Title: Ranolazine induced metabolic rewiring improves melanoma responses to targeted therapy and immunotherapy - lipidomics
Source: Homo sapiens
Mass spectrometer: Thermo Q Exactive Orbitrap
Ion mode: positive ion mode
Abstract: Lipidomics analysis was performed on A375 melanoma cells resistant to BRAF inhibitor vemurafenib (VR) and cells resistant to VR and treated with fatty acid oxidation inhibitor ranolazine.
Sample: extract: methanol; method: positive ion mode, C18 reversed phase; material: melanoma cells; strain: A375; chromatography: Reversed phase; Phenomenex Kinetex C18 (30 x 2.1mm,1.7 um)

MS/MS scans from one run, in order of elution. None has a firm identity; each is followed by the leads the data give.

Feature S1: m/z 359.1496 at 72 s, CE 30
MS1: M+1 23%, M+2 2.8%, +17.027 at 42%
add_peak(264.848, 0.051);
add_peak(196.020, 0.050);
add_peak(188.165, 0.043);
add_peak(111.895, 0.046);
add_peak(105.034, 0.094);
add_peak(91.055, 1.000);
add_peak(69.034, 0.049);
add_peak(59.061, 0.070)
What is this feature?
Likely formula C20H22O6 ([M+H]+, ion C20H23O6+).
Ranked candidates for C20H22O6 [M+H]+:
0.30 OCC(O)C1OC(c2ccccc2)OC2COC(c3ccccc3)OC21
0.04 OC1COC(c2ccccc2)OC2COC(c3ccccc3)OC2C1O
0.03 OCC1OC(c2ccccc2)OC2C(CO)OC(c3ccccc3)OC12
0.03 OCC1OC(c2ccccc2)OC1C1OC(c2ccccc2)OC1CO
0.03 OCC1OC(c2ccccc2)OC(C2COC(c3ccccc3)O2)C1O
0.57 other

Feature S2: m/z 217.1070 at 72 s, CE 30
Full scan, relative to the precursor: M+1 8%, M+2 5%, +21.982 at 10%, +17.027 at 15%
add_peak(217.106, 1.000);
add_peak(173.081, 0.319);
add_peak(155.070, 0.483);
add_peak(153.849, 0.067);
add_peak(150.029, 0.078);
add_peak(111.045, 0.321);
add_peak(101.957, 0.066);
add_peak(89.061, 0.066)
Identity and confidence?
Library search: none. No confident formula. Low-mass fragments fit 111.045 C6H7O2+, 89.061 C4H9O2+.

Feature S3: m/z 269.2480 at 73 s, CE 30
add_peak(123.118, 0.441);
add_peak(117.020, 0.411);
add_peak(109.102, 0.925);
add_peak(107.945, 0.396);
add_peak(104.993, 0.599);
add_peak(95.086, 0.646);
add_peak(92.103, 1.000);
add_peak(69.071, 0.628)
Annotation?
Ion formula C17H33O2+; adduct and structure open. This scan alone may not settle the call. The spectrum may be mixed.

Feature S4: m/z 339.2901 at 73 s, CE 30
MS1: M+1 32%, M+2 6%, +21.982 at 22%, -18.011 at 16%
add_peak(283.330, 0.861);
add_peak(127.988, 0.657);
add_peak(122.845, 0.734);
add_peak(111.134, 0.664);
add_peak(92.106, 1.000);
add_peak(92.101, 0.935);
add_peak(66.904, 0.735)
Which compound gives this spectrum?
Best ion formula, uncertain: C21H39O3+. This scan alone may not settle the call. Much of the strong signal is not assigned to this ion.

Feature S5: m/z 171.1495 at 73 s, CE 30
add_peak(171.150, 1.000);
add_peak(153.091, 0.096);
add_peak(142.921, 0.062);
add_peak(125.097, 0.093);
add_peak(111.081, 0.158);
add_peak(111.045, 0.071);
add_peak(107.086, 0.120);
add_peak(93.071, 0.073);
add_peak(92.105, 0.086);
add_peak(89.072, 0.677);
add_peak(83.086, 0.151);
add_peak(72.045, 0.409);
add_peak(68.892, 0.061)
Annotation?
Fragment formulas: 89.072 C3H9N2O+, 72.045 C3H6NO+. Tentatively 3-Cyclohexyl-1,1-dimethylurea, CN(C)C(=O)NC1CCCCC1 (C9H18N2O, [M+H]+). The spectrum may be mixed.
Ranked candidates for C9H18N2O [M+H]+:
0.63 3-Cyclohexyl-1,1-dimethylurea, CN(C)C(=O)NC1CCCCC1
0.37 other

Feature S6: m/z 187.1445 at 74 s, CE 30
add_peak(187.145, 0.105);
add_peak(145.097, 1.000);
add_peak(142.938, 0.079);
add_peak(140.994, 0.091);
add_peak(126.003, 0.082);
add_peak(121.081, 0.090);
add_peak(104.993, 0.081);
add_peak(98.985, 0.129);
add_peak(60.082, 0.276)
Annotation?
Best ion formula, uncertain: C9H19N2O2+. This scan alone may not settle the call. The spectrum may be mixed.

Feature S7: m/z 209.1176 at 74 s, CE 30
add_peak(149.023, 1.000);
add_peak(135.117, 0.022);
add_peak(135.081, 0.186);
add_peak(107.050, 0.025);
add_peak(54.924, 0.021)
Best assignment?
Ion formula C12H17O3+; adduct and structure open. This scan alone may not settle the call. Much of the strong signal is not assigned to this ion. The spectrum may be mixed.

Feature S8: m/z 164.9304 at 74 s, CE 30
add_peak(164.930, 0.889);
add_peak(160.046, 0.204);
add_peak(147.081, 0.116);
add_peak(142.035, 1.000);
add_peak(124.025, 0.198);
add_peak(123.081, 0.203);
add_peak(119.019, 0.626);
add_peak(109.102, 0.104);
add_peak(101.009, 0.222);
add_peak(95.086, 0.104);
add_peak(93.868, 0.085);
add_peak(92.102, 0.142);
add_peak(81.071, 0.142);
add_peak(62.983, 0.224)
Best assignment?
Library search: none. No confident formula. The spectrum may be mixed.

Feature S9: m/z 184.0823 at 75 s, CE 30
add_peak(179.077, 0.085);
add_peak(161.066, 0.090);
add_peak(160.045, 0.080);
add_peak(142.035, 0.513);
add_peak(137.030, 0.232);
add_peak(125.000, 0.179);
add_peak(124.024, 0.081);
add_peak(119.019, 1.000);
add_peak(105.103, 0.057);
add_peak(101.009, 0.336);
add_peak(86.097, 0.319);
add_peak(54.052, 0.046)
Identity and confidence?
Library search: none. No confident formula. Mass differences fit C3H6 to 142.035. Low-mass fragments fit 105.103 C4H13N2O+. The spectrum may be mixed.

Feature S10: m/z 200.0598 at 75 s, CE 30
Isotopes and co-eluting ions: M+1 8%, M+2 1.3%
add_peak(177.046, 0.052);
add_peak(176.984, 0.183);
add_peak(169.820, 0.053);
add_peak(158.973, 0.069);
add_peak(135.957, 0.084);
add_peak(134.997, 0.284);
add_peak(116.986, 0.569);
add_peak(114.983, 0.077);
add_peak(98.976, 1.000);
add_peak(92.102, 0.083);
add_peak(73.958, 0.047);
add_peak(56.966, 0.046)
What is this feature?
Reads as calcium adduct ion (CaC7H14NO3+).

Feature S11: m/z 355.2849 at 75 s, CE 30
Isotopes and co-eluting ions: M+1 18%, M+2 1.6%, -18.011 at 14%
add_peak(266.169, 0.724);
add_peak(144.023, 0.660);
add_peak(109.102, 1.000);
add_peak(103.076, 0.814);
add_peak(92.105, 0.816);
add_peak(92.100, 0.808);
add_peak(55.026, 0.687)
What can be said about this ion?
Best ion formula, uncertain: C21H39O4+. Much of the strong signal is not assigned to this ion.

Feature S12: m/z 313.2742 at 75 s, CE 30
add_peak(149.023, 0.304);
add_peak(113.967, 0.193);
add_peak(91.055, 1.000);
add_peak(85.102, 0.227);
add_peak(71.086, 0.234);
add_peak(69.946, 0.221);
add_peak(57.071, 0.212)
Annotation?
A weak lead: MG 16:0, C19H38O4, [M+H-H2O]+. The spectrum may be mixed.

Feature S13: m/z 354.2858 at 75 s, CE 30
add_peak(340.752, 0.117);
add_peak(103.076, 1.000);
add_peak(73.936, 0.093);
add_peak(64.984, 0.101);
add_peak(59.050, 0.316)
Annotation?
Best ion formula, uncertain: C17H40NO6+. Class: Organooxygen compounds. This scan alone may not settle the call.
Ranked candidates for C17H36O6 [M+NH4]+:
0.14 CCCCCCOCCOCCOCCOCCOCCOC
0.86 other

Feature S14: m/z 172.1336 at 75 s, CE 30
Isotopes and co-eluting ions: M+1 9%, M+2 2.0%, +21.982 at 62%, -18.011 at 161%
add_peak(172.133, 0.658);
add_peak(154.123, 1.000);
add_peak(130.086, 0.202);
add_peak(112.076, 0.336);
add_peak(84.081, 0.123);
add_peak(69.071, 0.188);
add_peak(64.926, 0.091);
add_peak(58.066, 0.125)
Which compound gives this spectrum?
Likely formula C9H17NO2 ([M+H]+, ion C9H18NO2+).

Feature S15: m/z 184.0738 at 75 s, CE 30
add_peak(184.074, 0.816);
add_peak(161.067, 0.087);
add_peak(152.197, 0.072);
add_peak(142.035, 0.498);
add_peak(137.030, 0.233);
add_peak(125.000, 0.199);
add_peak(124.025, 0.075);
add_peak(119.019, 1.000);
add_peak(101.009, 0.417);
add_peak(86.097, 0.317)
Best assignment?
Ion formula C5H15NO4P+; adduct and structure open. This scan alone may not settle the call. Much of the strong signal is not assigned to this ion. The spectrum may be mixed.

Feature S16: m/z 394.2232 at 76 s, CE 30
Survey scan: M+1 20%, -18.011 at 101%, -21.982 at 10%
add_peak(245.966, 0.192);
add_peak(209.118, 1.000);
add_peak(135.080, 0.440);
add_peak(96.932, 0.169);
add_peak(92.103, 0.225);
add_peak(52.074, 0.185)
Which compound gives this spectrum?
Likely Bisphenol A bis(2,3-dihydroxypropyl) ether, CC(C)(c1ccc(OCC(O)CO)cc1)c1ccc(OCC(O)CO)cc1 (C21H28O6, [M+NH4]+). Class: Benzene and substituted derivatives. This scan alone may not settle the call.
Ranked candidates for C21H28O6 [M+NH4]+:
0.84 Bisphenol A bis(2,3-dihydroxypropyl) ether, CC(C)(c1ccc(OCC(O)CO)cc1)c1ccc(OCC(O)CO)cc1
0.16 other

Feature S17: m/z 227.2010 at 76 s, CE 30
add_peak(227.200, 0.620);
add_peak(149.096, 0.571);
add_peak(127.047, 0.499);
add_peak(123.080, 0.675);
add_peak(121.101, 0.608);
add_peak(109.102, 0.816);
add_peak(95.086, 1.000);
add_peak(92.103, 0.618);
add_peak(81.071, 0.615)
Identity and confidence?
Likely formula C14H26O2 ([M+H]+, ion C14H27O2+). The spectrum may be mixed.

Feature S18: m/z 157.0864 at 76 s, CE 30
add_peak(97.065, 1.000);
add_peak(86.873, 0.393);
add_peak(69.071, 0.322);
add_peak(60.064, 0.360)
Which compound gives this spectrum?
Best ion formula, uncertain: C8H13O3+. The spectrum may be mixed.
Ranked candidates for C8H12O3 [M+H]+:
0.12 (4-methyl-3,4-dihydro-2H-pyran-3-yl) acetate, CC(=O)OC1COC=CC1C
0.88 other

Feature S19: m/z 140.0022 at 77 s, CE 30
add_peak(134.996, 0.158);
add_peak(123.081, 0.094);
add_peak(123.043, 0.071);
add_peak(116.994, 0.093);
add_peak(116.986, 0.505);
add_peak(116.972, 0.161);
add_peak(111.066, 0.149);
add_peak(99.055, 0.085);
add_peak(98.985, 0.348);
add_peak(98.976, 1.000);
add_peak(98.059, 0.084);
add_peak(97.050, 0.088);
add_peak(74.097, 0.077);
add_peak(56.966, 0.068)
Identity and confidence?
Reads as inorganic or metal-containing ion. This scan alone may not settle the call. The spectrum may be mixed.

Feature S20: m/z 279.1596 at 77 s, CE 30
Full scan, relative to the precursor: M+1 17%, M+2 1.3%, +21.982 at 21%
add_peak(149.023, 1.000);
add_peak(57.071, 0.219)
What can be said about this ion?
Tentatively Diisobutyl phthalate, CC(C)COC(=O)c1ccccc1C(=O)OCC(C)C or a related isomer (C16H22O4, [M+H]+). Class: Benzene and substituted derivatives.
Ranked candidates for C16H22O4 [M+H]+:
0.30 Dibutyl phthalate, CCCCOC(=O)c1ccccc1C(=O)OCCCC
0.14 Diisobutyl phthalate, CC(C)COC(=O)c1ccccc1C(=O)OCC(C)C
0.06 MEHP, CCCCC(CC)COC(=O)c1ccccc1C(=O)O
0.03 Octyl hydrogen phthalate, CCCCCCCCOC(=O)c1ccccc1C(=O)O
0.47 other

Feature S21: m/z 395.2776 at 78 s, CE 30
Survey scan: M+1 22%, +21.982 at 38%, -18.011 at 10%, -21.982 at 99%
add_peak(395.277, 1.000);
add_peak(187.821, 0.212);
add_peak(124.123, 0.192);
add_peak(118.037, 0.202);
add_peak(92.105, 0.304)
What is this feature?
Best ion formula, uncertain: C21H40NaO5+. This ion alone may not settle the call.

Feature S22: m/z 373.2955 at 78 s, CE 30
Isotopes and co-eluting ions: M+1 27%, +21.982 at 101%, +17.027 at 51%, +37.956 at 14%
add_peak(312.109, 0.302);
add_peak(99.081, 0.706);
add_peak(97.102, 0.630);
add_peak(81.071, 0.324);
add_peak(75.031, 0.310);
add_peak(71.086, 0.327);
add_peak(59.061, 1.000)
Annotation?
Best ion formula, uncertain: C21H41O5+. This ion alone may not settle the call.

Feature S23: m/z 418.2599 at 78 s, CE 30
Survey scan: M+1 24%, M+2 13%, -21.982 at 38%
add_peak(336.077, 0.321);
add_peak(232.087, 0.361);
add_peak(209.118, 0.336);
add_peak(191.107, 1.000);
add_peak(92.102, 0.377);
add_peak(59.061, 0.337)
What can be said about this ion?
Ion formula C24H36NO5+; adduct and structure open. This scan alone may not settle the call. Much of the strong signal is not assigned to this ion.

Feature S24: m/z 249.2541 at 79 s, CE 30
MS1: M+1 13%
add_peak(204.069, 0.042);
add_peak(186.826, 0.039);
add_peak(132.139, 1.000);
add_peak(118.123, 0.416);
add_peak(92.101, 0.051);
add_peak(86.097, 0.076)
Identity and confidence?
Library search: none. No confident formula. Low-mass fragments fit 132.139 C7H18NO+, 118.123 C6H16NO+.

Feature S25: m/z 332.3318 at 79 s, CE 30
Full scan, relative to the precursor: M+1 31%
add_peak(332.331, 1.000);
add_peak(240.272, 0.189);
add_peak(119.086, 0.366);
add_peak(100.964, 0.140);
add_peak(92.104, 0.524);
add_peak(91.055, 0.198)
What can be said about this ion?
Fragments: 119.086 C9H11+, 91.055 C7H7+. Ion formula C23H42N+; adduct and structure open.
